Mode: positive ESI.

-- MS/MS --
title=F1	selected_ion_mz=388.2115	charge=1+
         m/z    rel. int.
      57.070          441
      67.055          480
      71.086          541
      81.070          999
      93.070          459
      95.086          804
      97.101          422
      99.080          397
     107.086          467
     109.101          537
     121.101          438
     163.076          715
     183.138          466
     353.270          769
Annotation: Ion formula C22H30NO5+; adduct and structure open. A better scan would help confirm this. Eluted at 249 s.
Assigned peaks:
  57.070: C4H9+
  67.055: C5H7+
  71.086: C5H11+
  81.070: C6H9+
  93.070: C7H9+
  95.086: C7H11+
  97.101: C7H13+
  99.080: C6H11O+
  107.086: C8H11+
  109.101: C8H13+
  163.076: C10H11O2+
  183.138: C11H19O2+

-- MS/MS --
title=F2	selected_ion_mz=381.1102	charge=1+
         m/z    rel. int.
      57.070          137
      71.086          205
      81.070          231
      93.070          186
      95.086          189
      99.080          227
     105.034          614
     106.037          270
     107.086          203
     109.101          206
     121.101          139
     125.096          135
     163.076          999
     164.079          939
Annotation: Best ion formula, uncertain: C20H22KO5+. Eluted at 249 s.
Assigned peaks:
  57.070: C4H9+
  71.086: C5H11+
  81.070: C6H9+
  93.070: C7H9+
  95.086: C7H11+
  99.080: C6H11O+
  105.034: C7H5O+
  107.086: C8H11+
  109.101: C8H13+
  163.076: C10H11O2+

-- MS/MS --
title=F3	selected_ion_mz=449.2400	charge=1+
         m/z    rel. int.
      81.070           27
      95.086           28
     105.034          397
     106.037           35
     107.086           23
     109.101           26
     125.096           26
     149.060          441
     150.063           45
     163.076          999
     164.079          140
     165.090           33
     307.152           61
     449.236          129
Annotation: Best ion formula, uncertain: C22H33N4O6+. This spectrum alone may not be enough to confirm it. Eluted at 249 s.
Assigned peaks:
  105.034: C7H5O+
  149.060: C9H9O2+
  163.076: C10H11O2+
  449.236: C22H33N4O6+ precursor

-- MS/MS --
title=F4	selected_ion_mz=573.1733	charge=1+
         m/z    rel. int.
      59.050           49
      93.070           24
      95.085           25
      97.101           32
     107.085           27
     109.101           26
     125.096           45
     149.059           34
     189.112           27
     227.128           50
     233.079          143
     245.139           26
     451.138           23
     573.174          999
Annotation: C30H30NaO10+; most likely C30H30O10 as [M+Na]+. No structure assigned. A better scan would help confirm this. Eluted at 249 s.
Possible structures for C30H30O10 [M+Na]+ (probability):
  O=C(OCCOCCOC(=O)c1ccccc1C(=O)OCCOCCOC(=O)c1ccccc1)c1ccccc1 (in silico), p=0.16
  something else, p=0.84
Assigned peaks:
  59.050: C3H7O+
  93.070: C7H9+
  95.085: C7H11+
  97.101: C7H13+
  107.085: C8H11+
  109.101: C8H13+
  149.059: C9H9O2+
  189.112: C9H17O4+
  227.128: C12H19O4+
  233.079: C11H14NaO4+
  245.139: C12H21O5+
  573.174: C30H30NaO10+ precursor

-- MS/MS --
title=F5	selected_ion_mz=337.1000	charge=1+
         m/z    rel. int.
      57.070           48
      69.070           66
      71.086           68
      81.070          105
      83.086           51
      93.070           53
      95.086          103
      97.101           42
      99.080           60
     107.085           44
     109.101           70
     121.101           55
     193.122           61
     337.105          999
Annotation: Small ions: 109.101 C8H13+, 107.085 C8H11+, 97.101 C7H13+, 95.086 C7H11+, 93.070 C7H9+, 83.086 C6H11+, 81.070 C6H9+, 71.086 C5H11+, 69.070 C5H9+, 57.070 C4H9+. Candidate ion formulas, none certain: C21H18ClO2+ (score 0.19, explains 100%). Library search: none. Eluted at 250 s.

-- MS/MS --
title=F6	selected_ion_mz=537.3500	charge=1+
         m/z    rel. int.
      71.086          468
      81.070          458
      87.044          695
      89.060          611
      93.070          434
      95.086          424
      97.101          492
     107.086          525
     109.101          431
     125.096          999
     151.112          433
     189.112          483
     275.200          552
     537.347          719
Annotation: Small ions: 109.101 C8H13+, 107.086 C8H11+, 97.101 C7H13+, 95.086 C7H11+, 93.070 C7H9+, 89.060 C4H9O2+, 87.044 C4H7O2+, 81.070 C6H9+, 71.086 C5H11+. Often a marker: 89.060 (polyethylene glycol unit); isomers are possible. No confident formula. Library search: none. Eluted at 250 s.

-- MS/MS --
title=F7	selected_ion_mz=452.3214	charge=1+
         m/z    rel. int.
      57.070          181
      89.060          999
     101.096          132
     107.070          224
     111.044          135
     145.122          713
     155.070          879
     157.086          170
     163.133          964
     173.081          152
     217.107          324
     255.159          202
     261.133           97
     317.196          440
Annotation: Tentatively Bis[2-(2-butoxyethoxy)ethyl] hexandioate, CCCCOCCOCCOC(=O)CCCCC(=O)OCCOCCOCCCC (C22H42O8, [M+NH4]+). Eluted at 251 s.
Possible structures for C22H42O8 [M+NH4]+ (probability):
  Bis[2-(2-butoxyethoxy)ethyl] hexandioate, CCCCOCCOCCOC(=O)CCCCC(=O)OCCOCCOCCCC, p=0.70
  bis[2-(2-butoxyethoxy)ethyl] 2-propylpropanedioate, CCCCOCCOCCOC(=O)C(CCC)C(=O)OCCOCCOCCCC, p=0.03
  something else, p=0.27
Assigned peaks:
  57.070: C4H9+
  89.060: C4H9O2+
  101.096: C6H13O+
  107.070: C4H11O3+
  111.044: C6H7O2+
  145.122: C8H17O2+
  155.070: C8H11O3+
  157.086: C8H13O3+
  163.133: C8H19O3+
  173.081: C8H13O4+
  217.107: C10H17O5+

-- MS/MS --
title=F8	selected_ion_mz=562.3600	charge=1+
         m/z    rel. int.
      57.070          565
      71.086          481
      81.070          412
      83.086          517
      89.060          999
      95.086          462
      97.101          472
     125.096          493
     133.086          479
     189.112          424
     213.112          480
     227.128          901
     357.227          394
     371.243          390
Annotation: Best ion formula, uncertain: C28H52NO10+. Eluted at 251 s.
Assigned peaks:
  57.070: C4H9+
  71.086: C5H11+
  81.070: C6H9+
  83.086: C6H11+
  89.060: C4H9O2+
  95.086: C7H11+
  97.101: C7H13+
  133.086: C6H13O3+
  189.112: C9H17O4+
  213.112: C11H17O4+
  227.128: C12H19O4+
  357.227: C19H33O6+
  371.243: C20H35O6+

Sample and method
Species: Homo sapiens
MS platform: Q Exactive
Extract: ethanol-water (9:1)
Material: colostrum
Method: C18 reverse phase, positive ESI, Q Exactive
Time: day 7
MassIVE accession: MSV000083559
